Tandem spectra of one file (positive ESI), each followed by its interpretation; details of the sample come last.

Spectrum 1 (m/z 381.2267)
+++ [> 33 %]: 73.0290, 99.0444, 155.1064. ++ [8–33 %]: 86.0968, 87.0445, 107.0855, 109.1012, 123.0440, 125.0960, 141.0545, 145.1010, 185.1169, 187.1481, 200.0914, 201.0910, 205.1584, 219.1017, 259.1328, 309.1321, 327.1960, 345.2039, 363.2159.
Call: Precursor loses 3 H2O to 327.1960. Fragments with one fitting formula: 141.0545 C7H9O3+, 125.0960 C8H13O+, 123.0440 C7H7O2+, 109.1012 C8H13+, 107.0855 C8H11+, 99.0444 C5H7O2+, 87.0445 C4H7O2+, 86.0968 C5H12N+. Often a marker: 86.0968 (leucine or isoleucine immonium); isomers are possible. Elutes at 2.9 min.

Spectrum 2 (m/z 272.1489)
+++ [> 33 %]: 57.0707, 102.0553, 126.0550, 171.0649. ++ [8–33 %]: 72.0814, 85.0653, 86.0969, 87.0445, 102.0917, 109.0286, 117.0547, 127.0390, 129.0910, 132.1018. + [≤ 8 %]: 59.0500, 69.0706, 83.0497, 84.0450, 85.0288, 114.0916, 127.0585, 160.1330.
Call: Best ion formula, uncertain: C13H22NO5+. Elutes at 3.1 min.
Peak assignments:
- 57.0707 C4H9+
- 59.0500 C3H7O+
- 72.0814 C4H10N+
- 84.0450 C4H6NO+
- 85.0288 C4H5O2+
- 85.0653 C5H9O+
- 86.0969 C5H12N+
- 87.0445 C4H7O2+
- 102.0553 C4H8NO2+
- 102.0917 C5H12NO+
- 109.0286 C6H5O2+
- 114.0916 C6H12NO+
- 117.0547 C5H9O3+
- 126.0550 C6H8NO2+
- 127.0390 C6H7O3+
- 129.0910 C7H13O2+
- 132.1018 C6H14NO2+
- 160.1330 C8H18NO2+
- 171.0649 C8H11O4+

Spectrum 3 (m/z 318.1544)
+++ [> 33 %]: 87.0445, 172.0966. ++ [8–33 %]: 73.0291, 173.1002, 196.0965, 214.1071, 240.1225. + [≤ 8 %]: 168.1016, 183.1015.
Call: Likely formula C14H23NO7 ([M+H]+, ion C14H24NO7+). Elutes at 2.9 min.
Peak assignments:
- 73.0291 C3H5O2+
- 87.0445 C4H7O2+
- 172.0966 C8H14NO3+
- 196.0965 C10H14NO3+
- 214.1071 C10H16NO4+

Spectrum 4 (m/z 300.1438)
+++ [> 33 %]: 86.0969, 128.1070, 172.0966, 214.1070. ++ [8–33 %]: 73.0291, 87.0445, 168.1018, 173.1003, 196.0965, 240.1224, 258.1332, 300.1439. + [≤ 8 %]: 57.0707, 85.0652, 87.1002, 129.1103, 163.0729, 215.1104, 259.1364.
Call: Best ion formula, uncertain: C14H22NO6+. Elutes at 3.0 min.
Peak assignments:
- 57.0707 C4H9+
- 73.0291 C3H5O2+
- 85.0652 C5H9O+
- 86.0969 C5H12N+
- 87.0445 C4H7O2+
- 128.1070 C7H14NO+
- 168.1018 C9H14NO2+
- 172.0966 C8H14NO3+
- 196.0965 C10H14NO3+
- 214.1070 C10H16NO4+
- 258.1332 C12H20NO5+
- 300.1439 precursor

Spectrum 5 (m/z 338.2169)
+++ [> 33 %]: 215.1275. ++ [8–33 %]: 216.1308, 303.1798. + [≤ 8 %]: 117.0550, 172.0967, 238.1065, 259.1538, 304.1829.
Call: Likely formula C15H28O7 ([M+NH4]+, ion C15H32NO7+). Much of the strong signal is not assigned to this ion. Elutes at 3.1 min.

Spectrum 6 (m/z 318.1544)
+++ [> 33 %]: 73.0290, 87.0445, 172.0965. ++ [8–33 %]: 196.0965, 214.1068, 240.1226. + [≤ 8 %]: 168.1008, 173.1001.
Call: Likely formula C14H23NO7 ([M+H]+, ion C14H24NO7+). Elutes at 2.8 min.
Peak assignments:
- 73.0290 C3H5O2+
- 87.0445 C4H7O2+
- 172.0965 C8H14NO3+
- 196.0965 C10H14NO3+
- 240.1226 C12H18NO4+

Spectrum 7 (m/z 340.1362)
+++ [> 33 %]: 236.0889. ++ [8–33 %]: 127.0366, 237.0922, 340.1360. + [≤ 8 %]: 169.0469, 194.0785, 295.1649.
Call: Likely formula C14H23NO7 ([M+Na]+, ion C14H23NNaO7+). This ion alone may not settle the call. Elutes at 2.9 min.
Peak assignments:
- 127.0366 C4H8NaO3+
- 169.0469 C6H10NaO4+
- 236.0889 C10H15NNaO4+
- 340.1360 precursor

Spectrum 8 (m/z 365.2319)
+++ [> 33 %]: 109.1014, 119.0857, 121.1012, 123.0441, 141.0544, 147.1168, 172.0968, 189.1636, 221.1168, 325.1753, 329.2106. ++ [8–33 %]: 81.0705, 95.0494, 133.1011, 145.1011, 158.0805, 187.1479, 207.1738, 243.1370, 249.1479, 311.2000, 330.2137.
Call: Likely formula C21H32O5 ([M+H]+, ion C21H33O5+). Elutes at 3.1 min.
Peak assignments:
- 81.0705 C6H9+
- 95.0494 C6H7O+
- 109.1014 C8H13+
- 119.0857 C9H11+
- 121.1012 C9H13+
- 123.0441 C7H7O2+
- 133.1011 C10H13+
- 141.0544 C7H9O3+
- 145.1011 C11H13+
- 147.1168 C11H15+
- 187.1479 C14H19+
- 189.1636 C14H21+
- 207.1738 C14H23O+
- 221.1168 C13H17O3+

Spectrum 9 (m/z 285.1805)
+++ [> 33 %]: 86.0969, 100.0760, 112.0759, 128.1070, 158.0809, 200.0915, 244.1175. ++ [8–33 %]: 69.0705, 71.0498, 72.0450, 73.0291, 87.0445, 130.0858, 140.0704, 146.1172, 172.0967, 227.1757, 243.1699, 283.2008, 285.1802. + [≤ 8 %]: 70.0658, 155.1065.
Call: Likely formula C14H24N2O4 ([M+H]+, ion C14H25N2O4+). Likely class: Carboxylic acids and derivatives. A better scan would help confirm this. Elutes at 2.9 min.
Peak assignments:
- 69.0705 C5H9+
- 70.0658 C4H8N+
- 71.0498 C4H7O+
- 72.0450 C3H6NO+
- 73.0291 C3H5O2+
- 86.0969 C5H12N+
- 87.0445 C4H7O2+
- 100.0760 C5H10NO+
- 112.0759 C6H10NO+
- 128.1070 C7H14NO+
- 130.0858 C6H12NO2+
- 140.0704 C7H10NO2+
- 146.1172 C7H16NO2+
- 155.1065 C9H15O2+
- 158.0809 C7H12NO3+
- 172.0967 C8H14NO3+
- 200.0915 C9H14NO4+
- 227.1757 C12H23N2O2+
- 243.1699 C12H23N2O3+
- 285.1802 precursor
Structure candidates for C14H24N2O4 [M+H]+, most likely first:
- CCOC(=O)C1CCCN1C(=O)C(NC(C)=O)C(C)C: 0.44
- something else: 0.56

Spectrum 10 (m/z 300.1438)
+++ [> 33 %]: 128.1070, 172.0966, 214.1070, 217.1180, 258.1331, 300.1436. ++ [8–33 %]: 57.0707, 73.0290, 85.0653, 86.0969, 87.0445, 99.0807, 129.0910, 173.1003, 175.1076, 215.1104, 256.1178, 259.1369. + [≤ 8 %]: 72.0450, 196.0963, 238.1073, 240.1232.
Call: Best ion formula, uncertain: C14H22NO6+. Elutes at 3.1 min.
Peak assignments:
- 57.0707 C4H9+
- 72.0450 C3H6NO+
- 73.0290 C3H5O2+
- 85.0653 C5H9O+
- 86.0969 C5H12N+
- 87.0445 C4H7O2+
- 99.0807 C6H11O+
- 128.1070 C7H14NO+
- 129.0910 C7H13O2+
- 172.0966 C8H14NO3+
- 196.0963 C10H14NO3+
- 214.1070 C10H16NO4+
- 238.1073 C12H16NO4+
- 240.1232 C12H18NO4+
- 256.1178 C12H18NO5+
- 258.1331 C12H20NO5+
- 300.1436 precursor

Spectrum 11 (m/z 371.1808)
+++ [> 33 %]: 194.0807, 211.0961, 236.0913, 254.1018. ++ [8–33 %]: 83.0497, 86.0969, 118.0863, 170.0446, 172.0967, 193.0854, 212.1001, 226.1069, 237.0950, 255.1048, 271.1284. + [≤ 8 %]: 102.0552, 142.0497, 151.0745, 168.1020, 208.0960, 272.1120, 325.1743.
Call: Best ion formula, uncertain: C17H27N2O7+. Elutes at 3.0 min.
Peak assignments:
- 83.0497 C5H7O+
- 86.0969 C5H12N+
- 102.0552 C4H8NO2+
- 118.0863 C5H12NO2+
- 142.0497 C6H8NO3+
- 168.1020 C9H14NO2+
- 170.0446 C7H8NO4+
- 172.0967 C8H14NO3+
- 193.0854 C11H13O3+
- 194.0807 C10H12NO3+
- 211.0961 C11H15O4+
- 226.1069 C11H16NO4+
- 236.0913 C12H14NO4+
- 254.1018 C12H16NO5+

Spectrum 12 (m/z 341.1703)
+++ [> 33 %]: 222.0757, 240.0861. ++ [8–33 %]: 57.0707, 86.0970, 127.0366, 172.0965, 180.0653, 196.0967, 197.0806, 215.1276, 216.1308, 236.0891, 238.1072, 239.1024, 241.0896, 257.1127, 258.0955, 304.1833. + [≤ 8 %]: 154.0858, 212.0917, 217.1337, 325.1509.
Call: Best ion formula, uncertain: C16H25N2O6+. Elutes at 3.1 min.

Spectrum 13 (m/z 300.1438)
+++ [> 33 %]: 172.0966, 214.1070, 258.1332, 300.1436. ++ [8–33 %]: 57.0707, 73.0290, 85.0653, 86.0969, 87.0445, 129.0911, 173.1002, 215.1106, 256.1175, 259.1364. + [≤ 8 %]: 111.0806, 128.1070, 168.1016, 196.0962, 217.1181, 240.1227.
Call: Likely formula C14H21NO6 ([M+H]+, ion C14H22NO6+). Elutes at 3.1 min.
Peak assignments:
- 57.0707 C4H9+
- 73.0290 C3H5O2+
- 85.0653 C5H9O+
- 86.0969 C5H12N+
- 87.0445 C4H7O2+
- 111.0806 C7H11O+
- 128.1070 C7H14NO+
- 129.0911 C7H13O2+
- 172.0966 C8H14NO3+
- 214.1070 C10H16NO4+
- 240.1227 C12H18NO4+
- 256.1175 C12H18NO5+
- 258.1332 C12H20NO5+
- 300.1436 precursor

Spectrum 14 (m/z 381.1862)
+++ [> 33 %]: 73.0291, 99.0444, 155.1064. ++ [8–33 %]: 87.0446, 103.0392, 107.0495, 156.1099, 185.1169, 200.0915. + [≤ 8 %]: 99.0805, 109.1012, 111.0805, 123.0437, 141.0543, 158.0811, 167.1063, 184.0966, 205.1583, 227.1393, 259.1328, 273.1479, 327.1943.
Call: Fragments with one fitting formula: 158.0811 C7H12NO3+, 107.0495 C7H7O+, 103.0392 C4H7O3+, 99.0444 C5H7O2+, 87.0446 C4H7O2+. Elutes at 2.8 min.

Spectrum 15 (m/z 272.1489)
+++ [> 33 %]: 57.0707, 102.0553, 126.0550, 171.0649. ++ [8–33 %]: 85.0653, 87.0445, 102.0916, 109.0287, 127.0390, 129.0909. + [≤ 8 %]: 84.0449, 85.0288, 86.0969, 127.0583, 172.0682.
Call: Best ion formula, uncertain: C13H22NO5+. Elutes at 3.1 min.
Peak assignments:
- 57.0707 C4H9+
- 84.0449 C4H6NO+
- 85.0653 C5H9O+
- 86.0969 C5H12N+
- 87.0445 C4H7O2+
- 102.0553 C4H8NO2+
- 102.0916 C5H12NO+
- 109.0287 C6H5O2+
- 126.0550 C6H8NO2+
- 127.0390 C6H7O3+
- 129.0909 C7H13O2+
- 171.0649 C8H11O4+

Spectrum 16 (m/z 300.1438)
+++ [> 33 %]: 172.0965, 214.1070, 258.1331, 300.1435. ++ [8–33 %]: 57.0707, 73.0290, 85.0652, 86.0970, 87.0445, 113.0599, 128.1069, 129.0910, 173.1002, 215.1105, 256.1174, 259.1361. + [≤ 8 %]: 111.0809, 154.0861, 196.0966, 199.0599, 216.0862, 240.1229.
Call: Likely formula C14H21NO6 ([M+H]+, ion C14H22NO6+). Elutes at 3.2 min.
Peak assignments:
- 57.0707 C4H9+
- 73.0290 C3H5O2+
- 85.0652 C5H9O+
- 86.0970 C5H12N+
- 87.0445 C4H7O2+
- 111.0809 C7H11O+
- 113.0599 C6H9O2+
- 128.1069 C7H14NO+
- 129.0910 C7H13O2+
- 154.0861 C8H12NO2+
- 172.0965 C8H14NO3+
- 196.0966 C10H14NO3+
- 199.0599 C9H11O5+
- 214.1070 C10H16NO4+
- 240.1229 C12H18NO4+
- 258.1331 C12H20NO5+
- 300.1435 precursor

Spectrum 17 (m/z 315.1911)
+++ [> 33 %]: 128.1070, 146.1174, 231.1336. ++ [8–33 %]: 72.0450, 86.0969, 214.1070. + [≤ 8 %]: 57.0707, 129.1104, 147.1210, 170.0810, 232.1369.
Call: Best ion formula, uncertain: C15H27N2O5+. Likely class: Carboxylic acids and derivatives. Elutes at 3.0 min.
Peak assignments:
- 57.0707 C4H9+
- 72.0450 C3H6NO+
- 86.0969 C5H12N+
- 128.1070 C7H14NO+
- 146.1174 C7H16NO2+
- 170.0810 C8H12NO3+
- 214.1070 C10H16NO4+
- 231.1336 C10H19N2O4+

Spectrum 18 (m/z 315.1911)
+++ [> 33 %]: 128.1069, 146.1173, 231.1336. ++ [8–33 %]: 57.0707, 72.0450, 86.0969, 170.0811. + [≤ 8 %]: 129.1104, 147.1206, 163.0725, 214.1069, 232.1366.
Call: Best ion formula, uncertain: C15H27N2O5+. Likely class: Carboxylic acids and derivatives. Elutes at 3.0 min.
Peak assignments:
- 57.0707 C4H9+
- 72.0450 C3H6NO+
- 86.0969 C5H12N+
- 128.1069 C7H14NO+
- 146.1173 C7H16NO2+
- 163.0725 C5H11N2O4+
- 170.0811 C8H12NO3+
- 214.1069 C10H16NO4+
- 231.1336 C10H19N2O4+

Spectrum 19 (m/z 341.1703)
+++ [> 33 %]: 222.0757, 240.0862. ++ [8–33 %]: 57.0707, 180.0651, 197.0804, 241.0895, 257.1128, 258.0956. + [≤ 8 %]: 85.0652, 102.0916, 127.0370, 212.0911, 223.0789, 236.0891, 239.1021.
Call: Best ion formula, uncertain: C16H25N2O6+. Elutes at 3.1 min.
Peak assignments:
- 57.0707 C4H9+
- 85.0652 C5H9O+
- 180.0651 C9H10NO3+
- 197.0804 C10H13O4+
- 222.0757 C11H12NO4+
- 239.1021 C11H15N2O4+
- 240.0862 C11H14NO5+
- 257.1128 C11H17N2O5+

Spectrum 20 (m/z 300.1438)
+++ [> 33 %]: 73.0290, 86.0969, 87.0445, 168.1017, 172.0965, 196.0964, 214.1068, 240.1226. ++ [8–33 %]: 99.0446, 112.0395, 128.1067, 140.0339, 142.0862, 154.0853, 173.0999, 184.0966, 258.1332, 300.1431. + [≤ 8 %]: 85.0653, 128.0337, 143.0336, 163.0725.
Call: Likely formula C14H21NO6 ([M+H]+, ion C14H22NO6+). Elutes at 2.9 min.
Peak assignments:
- 73.0290 C3H5O2+
- 85.0653 C5H9O+
- 86.0969 C5H12N+
- 87.0445 C4H7O2+
- 99.0446 C5H7O2+
- 112.0395 C5H6NO2+
- 128.0337 C5H6NO3+
- 128.1067 C7H14NO+
- 140.0339 C6H6NO3+
- 142.0862 C7H12NO2+
- 143.0336 C6H7O4+
- 168.1017 C9H14NO2+
- 172.0965 C8H14NO3+
- 184.0966 C9H14NO3+
- 196.0964 C10H14NO3+
- 240.1226 C12H18NO4+
- 258.1332 C12H20NO5+
- 300.1431 precursor

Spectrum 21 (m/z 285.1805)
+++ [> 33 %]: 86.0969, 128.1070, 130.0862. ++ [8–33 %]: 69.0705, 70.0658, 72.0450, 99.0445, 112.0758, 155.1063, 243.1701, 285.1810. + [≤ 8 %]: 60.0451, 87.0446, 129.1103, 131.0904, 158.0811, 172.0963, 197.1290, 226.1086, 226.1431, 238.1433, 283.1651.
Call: Likely formula C14H24N2O4 ([M+H]+, ion C14H25N2O4+). Likely class: Carboxylic acids and derivatives. A better scan would help confirm this. Elutes at 3.0 min.
Peak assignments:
- 60.0451 C2H6NO+
- 69.0705 C5H9+
- 70.0658 C4H8N+
- 72.0450 C3H6NO+
- 86.0969 C5H12N+
- 87.0446 C4H7O2+
- 99.0445 C5H7O2+
- 112.0758 C6H10NO+
- 128.1070 C7H14NO+
- 130.0862 C6H12NO2+
- 155.1063 C9H15O2+
- 158.0811 C7H12NO3+
- 172.0963 C8H14NO3+
- 238.1433 C13H20NO3+
- 243.1701 C12H23N2O3+
- 285.1810 precursor
Structure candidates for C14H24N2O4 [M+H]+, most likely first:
- CCOC(=O)C1CCCN1C(=O)C(NC(C)=O)C(C)C: 0.44
- something else: 0.56

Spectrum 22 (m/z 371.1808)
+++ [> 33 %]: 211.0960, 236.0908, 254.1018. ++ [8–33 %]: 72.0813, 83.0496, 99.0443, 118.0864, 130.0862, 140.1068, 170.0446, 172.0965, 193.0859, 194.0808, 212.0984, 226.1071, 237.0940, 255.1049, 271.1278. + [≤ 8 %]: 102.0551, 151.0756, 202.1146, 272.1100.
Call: Best ion formula, uncertain: C17H27N2O7+. Elutes at 2.8 min.
Peak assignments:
- 72.0813 C4H10N+
- 83.0496 C5H7O+
- 99.0443 C5H7O2+
- 102.0551 C4H8NO2+
- 118.0864 C5H12NO2+
- 130.0862 C6H12NO2+
- 140.1068 C8H14NO+
- 151.0756 C9H11O2+
- 170.0446 C7H8NO4+
- 172.0965 C8H14NO3+
- 193.0859 C11H13O3+
- 194.0808 C10H12NO3+
- 211.0960 C11H15O4+
- 226.1071 C11H16NO4+
- 254.1018 C12H16NO5+

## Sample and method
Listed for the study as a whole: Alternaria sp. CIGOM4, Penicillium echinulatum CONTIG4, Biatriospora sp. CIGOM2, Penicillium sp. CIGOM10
Mass spectrometer: Q Exactive Plus
Material: fungal solid rice culture extract
Extract: methanol-chloroform 1:1, defatted with hexane
Data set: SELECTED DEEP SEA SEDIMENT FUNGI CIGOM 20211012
Tags: marine fungi, deep-sea sediments, metabolomics
